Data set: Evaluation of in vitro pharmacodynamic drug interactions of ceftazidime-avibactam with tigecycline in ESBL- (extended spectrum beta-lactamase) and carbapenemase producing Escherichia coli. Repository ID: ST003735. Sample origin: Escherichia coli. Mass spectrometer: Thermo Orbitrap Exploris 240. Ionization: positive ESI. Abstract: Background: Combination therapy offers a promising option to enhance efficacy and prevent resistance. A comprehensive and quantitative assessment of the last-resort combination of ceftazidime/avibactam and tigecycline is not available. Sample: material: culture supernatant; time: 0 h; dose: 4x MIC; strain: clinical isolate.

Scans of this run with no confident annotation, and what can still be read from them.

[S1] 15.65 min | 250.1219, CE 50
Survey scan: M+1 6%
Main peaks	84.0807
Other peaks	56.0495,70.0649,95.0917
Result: Tentatively lysylcysteine, NCCCCC(N)C(=O)NC(CS)C(=O)O or a related isomer (C9H19N3O3S, [M+H]+). Class: Carboxylic acids and derivatives. Confidence 0.69.
Peak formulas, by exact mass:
- 70.0649 C4H8N+
- 84.0807 C5H10N+
Ranked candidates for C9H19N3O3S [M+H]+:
- lysylcysteine, NCCCCC(N)C(=O)NC(CS)C(=O)O: 0.69
- something else: 0.31

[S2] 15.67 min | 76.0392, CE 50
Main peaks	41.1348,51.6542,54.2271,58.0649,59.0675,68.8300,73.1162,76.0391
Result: Ion formula probably C2H6NO2+. Some main peaks are unassigned, so the spectrum may be mixed.

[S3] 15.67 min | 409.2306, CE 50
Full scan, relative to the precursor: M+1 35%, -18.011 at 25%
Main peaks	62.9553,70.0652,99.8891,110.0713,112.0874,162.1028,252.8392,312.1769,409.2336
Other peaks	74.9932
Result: Tentatively NC(N)=NCCCC(N)C(=O)NC(Cc1cnc[nH]1)C(=O)N1CCCC1C(=O)O or a related isomer (C17H28N8O4, [M+H]+). Confidence 0.51.
Peak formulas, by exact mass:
- 70.0652 C4H8N+
- 110.0713 C5H8N3+
- 112.0874 C5H10N3+
- 162.1028 C9H12N3+
- 312.1769 C12H22N7O3+ (C5H7NO lost)
- 409.2336 C17H29N8O4+ (precursor)
Ranked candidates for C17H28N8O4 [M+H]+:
- NC(N)=NCCCC(N)C(=O)NC(Cc1cnc[nH]1)C(=O)N1CCCC1C(=O)O: 0.11
- NC(N)=NCCCC(NC(=O)C(N)Cc1cnc[nH]1)C(=O)N1CCCC1C(=O)O: 0.05
- something else: 0.84

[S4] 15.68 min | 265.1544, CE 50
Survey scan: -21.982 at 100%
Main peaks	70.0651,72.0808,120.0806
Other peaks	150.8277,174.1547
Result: [M+H]+ of C14H20N2O3; probably Phenylalanylvaline, CC(C)C(NC(=O)C(N)Cc1ccccc1)C(=O)O or a near isomer. Confidence 0.82.
Peak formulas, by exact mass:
- 70.0651 C4H8N+
- 72.0808 C4H10N+
- 120.0806 C8H10N+
Ranked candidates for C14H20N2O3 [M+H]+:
- Valylphenylalanine, CC(C)C(N)C(=O)NC(Cc1ccccc1)C(=O)O: 0.24
- Phenylalanylvaline, CC(C)C(NC(=O)C(N)Cc1ccccc1)C(=O)O: 0.10
- something else: 0.66

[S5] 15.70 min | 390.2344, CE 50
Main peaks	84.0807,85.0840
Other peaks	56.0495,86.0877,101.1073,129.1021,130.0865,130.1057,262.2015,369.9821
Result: Tentatively aspartyllysyllysine, NCCCCC(NC(=O)C(CCCCN)NC(=O)C(N)CC(=O)O)C(=O)O or a related isomer (C16H31N5O6, [M+H]+). Confidence 0.51. The spectrum may be mixed.
Peak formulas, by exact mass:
- 84.0807 C5H10N+
- 129.1021 C6H13N2O+

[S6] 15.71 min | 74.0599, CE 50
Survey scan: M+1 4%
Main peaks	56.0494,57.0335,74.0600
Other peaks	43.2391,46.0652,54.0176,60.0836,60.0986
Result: Ion formula C3H8NO+; adduct and structure open. Possibly formed in the source. Confidence 1.00.
Peak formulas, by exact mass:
- 46.0652 C2H8N+ (CO lost)
- 56.0494 C3H6N+ (H2O lost)
- 57.0335 C3H5O+ (NH3 lost)
- 74.0600 C3H8NO+ (precursor)

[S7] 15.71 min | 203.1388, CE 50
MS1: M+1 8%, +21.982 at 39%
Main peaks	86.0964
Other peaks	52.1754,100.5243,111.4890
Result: Ion C9H19N2O3+, likely [M+H]+ of C9H18N2O3; structure open. A better scan would help confirm this. Confidence 0.93.
Peak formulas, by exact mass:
- 86.0964 C5H12N+
Ranked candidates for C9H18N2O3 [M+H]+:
- Ala-Ile, CCC(C)C(NC(=O)C(C)N)C(=O)O: 0.22
- Ala-Leu, CC(C)CC(NC(=O)C(C)N)C(=O)O: 0.04
- something else: 0.74

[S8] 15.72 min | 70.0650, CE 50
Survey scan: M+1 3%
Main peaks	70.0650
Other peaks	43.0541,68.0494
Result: Ion formula C4H8N+; adduct and structure open. Confidence 0.99.
Peak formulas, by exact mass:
- 43.0541 C3H7+ (HCN lost)
- 70.0650 C4H8N+ (precursor)

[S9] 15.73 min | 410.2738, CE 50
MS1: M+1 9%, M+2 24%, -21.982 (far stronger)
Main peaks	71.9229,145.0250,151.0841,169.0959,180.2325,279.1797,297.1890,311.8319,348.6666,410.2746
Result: Ion C18H37N5NaO4+, likely [M+Na]+ of C18H37N5O4; structure open. A better scan would help confirm this. Confidence 0.91.
Peak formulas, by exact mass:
- 151.0841 C6H12N2NaO+
- 169.0959 C6H11N5O+•
- 279.1797 C12H24N4NaO2+
- 297.1890 C12H26N4NaO3+
- 410.2746 C18H37N5NaO4+ (precursor)

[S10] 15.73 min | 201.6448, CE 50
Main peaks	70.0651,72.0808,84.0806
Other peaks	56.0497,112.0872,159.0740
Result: Unknown.

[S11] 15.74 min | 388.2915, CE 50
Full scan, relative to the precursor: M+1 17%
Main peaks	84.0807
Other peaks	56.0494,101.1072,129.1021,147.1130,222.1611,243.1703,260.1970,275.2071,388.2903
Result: Ion C18H38N5O4+, likely [M+H]+ of C18H37N5O4; structure open. Confidence 0.97.
Peak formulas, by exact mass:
- 84.0807 C5H10N+
- 129.1021 C6H13N2O+
- 260.1970 C12H26N3O3+
- 388.2903 C18H38N5O4+ (precursor)
Ranked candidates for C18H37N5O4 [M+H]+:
- lysylleucyllysine, CC(C)CC(NC(=O)C(N)CCCCN)C(=O)NC(CCCCN)C(=O)O: 0.13
- leucyllysyllysine, CC(C)CC(N)C(=O)NC(CCCCN)C(=O)NC(CCCCN)C(=O)O: 0.04
- lysylisoleucyllysine, CCC(C)C(NC(=O)C(N)CCCCN)C(=O)NC(CCCCN)C(=O)O: 0.04
- something else: 0.79

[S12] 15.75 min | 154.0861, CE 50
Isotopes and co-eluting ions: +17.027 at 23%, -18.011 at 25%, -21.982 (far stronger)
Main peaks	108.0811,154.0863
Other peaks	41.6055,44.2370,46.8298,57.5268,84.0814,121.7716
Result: Ion C8H12NO2+, likely [M+H]+ of C8H11NO2; structure open. A better scan would help confirm this. Confidence 0.71.
Peak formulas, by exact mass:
- 84.0814 C5H10N+ (C3H2O2 lost)
- 108.0811 C7H10N+ (CH2O2 lost)
- 154.0863 C8H12NO2+ (precursor)

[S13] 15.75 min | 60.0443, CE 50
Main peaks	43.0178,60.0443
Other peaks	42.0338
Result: Ion formula C2H6NO+; adduct and structure open. Possibly formed in the source. Confidence 1.00.
Peak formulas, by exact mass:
- 42.0338 C2H4N+ (H2O lost)
- 43.0178 C2H3O+ (NH3 lost)
- 60.0443 C2H6NO+ (precursor)

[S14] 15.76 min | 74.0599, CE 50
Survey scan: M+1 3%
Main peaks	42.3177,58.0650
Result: Ion formula C3H8NO+; adduct and structure open. A better scan would help confirm this.

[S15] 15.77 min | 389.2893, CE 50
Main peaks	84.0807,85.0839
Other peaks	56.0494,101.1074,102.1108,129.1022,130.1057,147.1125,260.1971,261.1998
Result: Fragments with one fitting formula: 129.1022 C6H13N2O+, 84.0807 C5H10N+. Commonly read as 84.0807 (lysine or pipecolate immonium), though other structures fit.

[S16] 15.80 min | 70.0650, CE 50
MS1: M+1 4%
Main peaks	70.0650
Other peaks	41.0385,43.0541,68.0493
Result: Ion formula C4H8N+; adduct and structure open. Possibly formed in the source. Confidence 0.99.
Peak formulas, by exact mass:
- 41.0385 C3H5+ (CH3N lost)
- 43.0541 C3H7+ (HCN lost)
- 70.0650 C4H8N+ (precursor)

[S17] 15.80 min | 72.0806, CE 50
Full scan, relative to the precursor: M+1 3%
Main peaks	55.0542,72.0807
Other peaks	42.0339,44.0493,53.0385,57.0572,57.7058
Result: Ion formula C4H10N+; adduct and structure open. Possibly formed in the source. Confidence 1.00.
Peak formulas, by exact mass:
- 55.0542 C4H7+ (NH3 lost)
- 72.0807 C4H10N+ (precursor)

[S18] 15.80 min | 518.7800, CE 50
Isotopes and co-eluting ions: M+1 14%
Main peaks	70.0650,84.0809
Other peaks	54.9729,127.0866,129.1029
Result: Fragments with one fitting formula: 127.0866 C6H11N2O+, 84.0809 C5H10N+, 70.0650 C4H8N+. Commonly read as 84.0809 (lysine or pipecolate immonium), 70.0650 (proline immonium), though other structures fit.

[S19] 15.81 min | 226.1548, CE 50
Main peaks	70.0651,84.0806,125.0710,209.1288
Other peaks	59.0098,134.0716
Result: Ion C11H20N3O2+, likely [M+H]+ of C11H19N3O2; structure open. Confidence 0.80. The spectrum may be mixed.
Peak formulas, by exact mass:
- 70.0651 C4H8N+
- 84.0806 C5H10N+
- 125.0710 C6H9N2O+
- 134.0716 C9H10O+•
- 209.1288 C11H17N2O2+ (NH3 lost)
Ranked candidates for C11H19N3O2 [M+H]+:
- NCCCCC1NC(=O)C2CCCN2C1=O: 0.30
- something else: 0.70

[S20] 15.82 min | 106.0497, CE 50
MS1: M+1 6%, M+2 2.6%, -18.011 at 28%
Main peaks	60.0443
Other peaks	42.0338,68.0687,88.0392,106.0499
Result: [M+H]+ of C3H7NO3, probably SERINE, NC(CO)C(=O)O. Confidence 0.72.
Peak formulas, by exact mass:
- 42.0338 C2H4N+ (CH2O2 + H2O lost)
- 60.0443 C2H6NO+ (CH2O2 lost)
- 88.0392 C3H6NO2+ (H2O lost)
- 106.0499 C3H8NO3+ (precursor)
Ranked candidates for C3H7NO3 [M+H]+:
- SERINE, NC(CO)C(=O)O: 0.72
- something else: 0.28

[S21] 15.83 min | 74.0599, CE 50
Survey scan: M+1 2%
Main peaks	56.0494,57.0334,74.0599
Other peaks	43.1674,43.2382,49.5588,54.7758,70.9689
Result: Ion formula C3H8NO+; adduct and structure open. Confidence 1.00.
Peak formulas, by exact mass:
- 56.0494 C3H6N+ (H2O lost)
- 57.0334 C3H5O+ (NH3 lost)
- 74.0599 C3H8NO+ (precursor)
Ranked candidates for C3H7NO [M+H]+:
- N-Methylacetamide, CNC(C)=O: 0.14
- Propanamide, CCC(N)=O: 0.14
- 2-aminoprop-2-en-1-ol, C=C(N)CO: 0.13
- Aminoacetone, CC(=O)CN: 0.09
- 3-aminoprop-2-en-1-ol, NC=CCO: 0.06
- something else: 0.44

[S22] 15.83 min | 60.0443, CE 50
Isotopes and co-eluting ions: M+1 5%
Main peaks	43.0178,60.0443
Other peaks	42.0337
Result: Ion formula C2H6NO+; adduct and structure open. Possibly formed in the source. Confidence 1.00.
Peak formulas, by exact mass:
- 42.0337 C2H4N+ (H2O lost)
- 43.0178 C2H3O+ (NH3 lost)
- 60.0443 C2H6NO+ (precursor)

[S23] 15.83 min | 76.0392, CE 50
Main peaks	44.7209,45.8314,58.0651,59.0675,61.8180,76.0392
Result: Ion formula probably C2H6NO2+. Some main peaks are unassigned, so the spectrum may be mixed.

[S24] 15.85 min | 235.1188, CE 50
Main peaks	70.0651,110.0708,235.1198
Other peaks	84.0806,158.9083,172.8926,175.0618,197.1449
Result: Tentatively Cyclo(his-pro), O=C1C(Cc2cnc[nH]2)N=C(O)C2CCCN12 (C11H14N4O2, [M+H]+). Class: Carboxylic acids and derivatives. Confidence 0.68.
Peak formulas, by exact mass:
- 70.0651 C4H8N+
- 84.0806 C5H10N+
- 110.0708 C5H8N3+
- 175.0618 C8H7N4O+ (C3H8O lost)
- 235.1198 C11H15N4O2+ (precursor)
Ranked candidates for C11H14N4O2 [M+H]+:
- Cyclo(his-pro), O=C1C(Cc2cnc[nH]2)N=C(O)C2CCCN12: 0.68
- something else: 0.32

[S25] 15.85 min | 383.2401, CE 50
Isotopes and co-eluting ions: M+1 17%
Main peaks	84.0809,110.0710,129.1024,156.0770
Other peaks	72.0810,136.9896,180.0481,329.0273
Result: Tentatively CC(C)C(NC(=O)C(N)CCCCN)C(=O)NC(Cc1cnc[nH]1)C(=O)O or a related isomer (C17H30N6O4, [M+H]+). Confidence 0.60.
Peak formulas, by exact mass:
- 72.0810 C4H10N+
- 84.0809 C5H10N+
- 110.0710 C5H8N3+
- 129.1024 C6H13N2O+
- 156.0770 C6H10N3O2+
Ranked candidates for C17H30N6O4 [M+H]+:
- CC(C)C(NC(=O)C(N)CCCCN)C(=O)NC(Cc1cnc[nH]1)C(=O)O: 0.60
- something else: 0.40

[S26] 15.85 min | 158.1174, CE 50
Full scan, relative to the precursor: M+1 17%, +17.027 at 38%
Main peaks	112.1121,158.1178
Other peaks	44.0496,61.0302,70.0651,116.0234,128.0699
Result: Ion C8H16NO2+, likely [M+H]+ of C8H15NO2; structure open. Confidence 0.83.
Peak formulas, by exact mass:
- 44.0496 C2H6N+
- 70.0651 C4H8N+ (C4H8O2 lost)
- 112.1121 C7H14N+ (CH2O2 lost)
- 128.0699 C6H10NO2+ (C2H6 lost)
- 158.1178 C8H16NO2+ (precursor)

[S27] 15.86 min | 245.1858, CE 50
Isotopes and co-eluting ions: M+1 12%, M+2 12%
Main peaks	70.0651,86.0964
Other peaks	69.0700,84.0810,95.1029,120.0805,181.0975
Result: Tentatively H-Leu-Ile-OH, CCC(C)C(NC(=O)C(N)CC(C)C)C(=O)O or a related isomer (C12H24N2O3, [M+H]+). Class: Carboxylic acids and derivatives. Confidence 0.58.
Peak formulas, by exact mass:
- 69.0700 C5H9+
- 70.0651 C4H8N+
- 84.0810 C5H10N+
- 86.0964 C5H12N+
- 120.0805 C8H10N+

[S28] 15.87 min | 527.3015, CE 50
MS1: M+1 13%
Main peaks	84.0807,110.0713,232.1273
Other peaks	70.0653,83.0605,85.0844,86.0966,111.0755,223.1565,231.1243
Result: Ion C23H40N7O7+, likely [M+H]+ of C23H39N7O7; structure open. The selected precursor is its M+1 isotope peak. Confidence 0.93.

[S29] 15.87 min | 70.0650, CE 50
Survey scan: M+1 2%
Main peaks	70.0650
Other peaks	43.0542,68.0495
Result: Ion formula C4H8N+; adduct and structure open. Confidence 0.99.
Peak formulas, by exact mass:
- 43.0542 C3H7+ (HCN lost)
- 70.0650 C4H8N+ (precursor)

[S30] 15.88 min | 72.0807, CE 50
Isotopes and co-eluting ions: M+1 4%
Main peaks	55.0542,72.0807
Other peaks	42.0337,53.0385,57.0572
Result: Ion formula C4H10N+; adduct and structure open. Confidence 1.00.
Peak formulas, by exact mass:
- 55.0542 C4H7+ (NH3 lost)
- 72.0807 C4H10N+ (precursor)

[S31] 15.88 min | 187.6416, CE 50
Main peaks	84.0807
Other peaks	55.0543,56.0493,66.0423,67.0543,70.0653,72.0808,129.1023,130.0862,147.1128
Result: Likely multiply charged ion. Another ion of the same compound would help confirm this. Confidence 0.90.

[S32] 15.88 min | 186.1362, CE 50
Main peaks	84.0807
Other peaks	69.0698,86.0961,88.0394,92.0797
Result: No annotation.

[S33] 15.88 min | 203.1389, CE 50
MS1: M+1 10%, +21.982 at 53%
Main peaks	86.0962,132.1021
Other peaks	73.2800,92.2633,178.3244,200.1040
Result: Ion C9H19N2O3+, likely [M+H]+ of C9H18N2O3; structure open. Class: Carboxylic acids and derivatives. Confidence 0.80.
Peak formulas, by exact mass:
- 86.0962 C5H12N+
- 132.1021 C6H14NO2+ (C3H5NO lost)
Ranked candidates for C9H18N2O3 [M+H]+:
- Ala-Leu, CC(C)CC(NC(=O)C(C)N)C(=O)O: 0.34
- Ala-Ile, CCC(C)C(NC(=O)C(C)N)C(=O)O: 0.06
- Leu-ala, CC(C)CC(N)C(=O)NC(C)C(=O)O: 0.05
- something else: 0.55

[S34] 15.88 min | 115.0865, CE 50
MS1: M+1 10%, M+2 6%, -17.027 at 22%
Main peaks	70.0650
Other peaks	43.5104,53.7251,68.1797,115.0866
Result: Ion formula C5H11N2O+; adduct and structure open. A better scan would help confirm this. Confidence 0.98.
Peak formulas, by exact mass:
- 70.0650 C4H8N+ (CH3NO lost)
- 115.0866 C5H11N2O+ (precursor)
Ranked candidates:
- Ornithine, NCCCC(N)C(=O)O as [M+H-H2O]+: 0.30
- prolinamide, NC(=O)C1CCCN1 as [M+H]+: 0.08
- 3-aminopiperidin-2-one, NC1CCCNC1=O as [M+H]+: 0.04
- something else: 0.58
